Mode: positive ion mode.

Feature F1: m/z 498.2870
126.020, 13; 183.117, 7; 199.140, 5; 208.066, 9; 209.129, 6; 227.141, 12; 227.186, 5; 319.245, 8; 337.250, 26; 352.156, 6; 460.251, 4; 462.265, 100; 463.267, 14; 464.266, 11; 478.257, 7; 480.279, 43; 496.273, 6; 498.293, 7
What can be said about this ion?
[M+H-H2O]+ of C26H45NO7S; probably Taurocholic acid, CC(CCC(=O)NCCS(=O)(=O)O)C1CCC2C3C(O)CC4CC(O)CCC4(C)C3CC(O)C12C or a near isomer. Class: Steroids and steroid derivatives. (p = 0.82). tR 3.6 min.
Annotated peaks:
462.265 = C26H40NO4S+ (loss of 2 H2O)
352.156 = C18H26NO4S+ (loss of C8H18O2)
337.250 = C24H33O+ (loss of C2H11NO5S)
227.141 = C16H19O+
183.117 = C14H15+
126.020 = C2H8NO3S+
Candidates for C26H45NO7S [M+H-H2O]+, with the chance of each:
Taurocholic acid, CC(CCC(=O)NCCS(=O)(=O)O)C1CCC2C3C(O)CC4CC(O)CCC4(C)C3CC(O)C12C (0.46)
CC1CC(O)CC2CC(O)C3C(CC(O)C4(C)C(C(C)CCC(=O)NCCS(=O)(=O)O)CCC34)C12 (0.06)
CC(CCC(=O)NCCS(=O)(=O)O)C1CCC2C3(O)CCC4CC(O)CCC4(C)C3CC(O)C12C (0.06)
something else (0.42)

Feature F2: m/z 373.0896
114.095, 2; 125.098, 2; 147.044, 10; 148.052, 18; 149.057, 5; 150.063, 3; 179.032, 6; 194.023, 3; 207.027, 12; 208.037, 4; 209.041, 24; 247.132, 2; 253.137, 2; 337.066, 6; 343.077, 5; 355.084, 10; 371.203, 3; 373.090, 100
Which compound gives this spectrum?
Composition C19H17O8+; not identified further. This scan alone may not settle the call. tR 3.6 min.

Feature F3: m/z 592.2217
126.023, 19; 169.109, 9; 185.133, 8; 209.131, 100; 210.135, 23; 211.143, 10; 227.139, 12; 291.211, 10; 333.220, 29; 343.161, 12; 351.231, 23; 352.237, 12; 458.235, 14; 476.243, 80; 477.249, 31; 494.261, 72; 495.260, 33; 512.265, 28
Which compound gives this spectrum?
Ion formula probably C26H42NO10S2+. Class: Steroids and steroid derivatives. (p = 0.81). tR 3.4 min.
Annotated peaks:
512.265 = C26H42NO7S+ (loss of SO3)
495.260 = C26H39O9+ (loss of H3NOS2)
476.243 = C22H38NO10+ (loss of C4H4S2)
333.220 = C24H29O+
209.131 = C16H17+

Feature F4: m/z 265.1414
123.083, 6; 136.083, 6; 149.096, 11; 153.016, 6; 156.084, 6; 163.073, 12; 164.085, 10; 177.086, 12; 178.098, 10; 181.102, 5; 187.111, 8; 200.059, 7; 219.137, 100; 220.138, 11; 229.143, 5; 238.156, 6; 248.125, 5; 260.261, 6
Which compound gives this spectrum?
Ion C15H21O4+, likely [M+H]+ of C15H20O4; structure open. (p = 0.78). tR 3.2 min.
Annotated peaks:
219.137 = C14H19O2+ (loss of CH2O2)
187.111 = C13H15O+ (loss of C2H6O3)
149.096 = C10H13O+ (loss of C5H8O3)

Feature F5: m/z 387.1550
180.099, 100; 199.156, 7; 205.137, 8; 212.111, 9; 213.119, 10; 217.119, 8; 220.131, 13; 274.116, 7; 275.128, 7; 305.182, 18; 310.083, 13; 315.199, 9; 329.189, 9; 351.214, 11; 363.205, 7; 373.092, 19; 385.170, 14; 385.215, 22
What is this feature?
No confident match or formula. tR 3.3 min.

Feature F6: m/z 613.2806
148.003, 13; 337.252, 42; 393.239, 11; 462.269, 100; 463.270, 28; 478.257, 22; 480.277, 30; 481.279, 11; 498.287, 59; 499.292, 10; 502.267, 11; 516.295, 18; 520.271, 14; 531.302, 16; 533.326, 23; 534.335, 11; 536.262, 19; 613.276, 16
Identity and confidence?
[M+NH4]+ of C26H45NO10S2; a weak lead is 3-Sulfocholyltaurine, CC(CCC(=O)NCCS(=O)(=O)O)C1CCC2C3C(O)CC4CC(OS(=O)(=O)O)CCC4(C)C3CC(O)C12C or something close to it. This scan alone may not settle the call. (p = 0.50). tR 3.6 min.
Annotated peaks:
613.276 = C26H49N2O10S2+ precursor
533.326 = C26H49N2O7S+ (loss of SO3)
520.271 = C25H46NO6S2+ (loss of CH3NO4)
516.295 = C26H46NO7S+ (loss of H3NO3S)
502.267 = C21H44NO10S+ (loss of C5H5NS)
498.287 = C23H48NO6S2+ (loss of C3HNO4)
393.239 = C18H37N2O5S+
Candidates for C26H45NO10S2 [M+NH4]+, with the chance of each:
3-Sulfocholyltaurine, CC(CCC(=O)NCCS(=O)(=O)O)C1CCC2C3C(O)CC4CC(OS(=O)(=O)O)CCC4(C)C3CC(O)C12C (0.20)
CC(CCC(=O)NCCS(=O)(=O)O)C1CCC2C3C(OS(=O)(=O)O)CC4CC(O)CCC4(C)C3CC(O)C12C (0.10)
something else (0.70)

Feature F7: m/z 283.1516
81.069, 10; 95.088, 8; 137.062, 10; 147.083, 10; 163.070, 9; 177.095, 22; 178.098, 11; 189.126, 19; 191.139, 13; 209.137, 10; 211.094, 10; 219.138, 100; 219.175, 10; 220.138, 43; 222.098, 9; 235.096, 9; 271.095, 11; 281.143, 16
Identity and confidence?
Ion formula probably C15H23O5+. (p = 0.83). tR 3.2 min.
Annotated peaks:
235.096 = C13H15O4+ (loss of C2H8O)
219.138 = C14H19O2+ (loss of CH2O2 + H2O)
211.094 = C11H15O4+ (loss of C4H8O)
189.126 = C13H17O+ (loss of C2H6O4)
81.069 = C6H9+

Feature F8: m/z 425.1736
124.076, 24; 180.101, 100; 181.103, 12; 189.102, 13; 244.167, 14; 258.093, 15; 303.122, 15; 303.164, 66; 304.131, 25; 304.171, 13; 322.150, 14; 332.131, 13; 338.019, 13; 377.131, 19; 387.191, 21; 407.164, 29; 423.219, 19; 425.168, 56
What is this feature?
Losses from the precursor: H2O to 407.164. Fragments with one fitting formula: 124.076 C7H10NO+. tR 3.2 min.

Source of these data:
Species: Mus musculus
MS platform: maXis
Preparation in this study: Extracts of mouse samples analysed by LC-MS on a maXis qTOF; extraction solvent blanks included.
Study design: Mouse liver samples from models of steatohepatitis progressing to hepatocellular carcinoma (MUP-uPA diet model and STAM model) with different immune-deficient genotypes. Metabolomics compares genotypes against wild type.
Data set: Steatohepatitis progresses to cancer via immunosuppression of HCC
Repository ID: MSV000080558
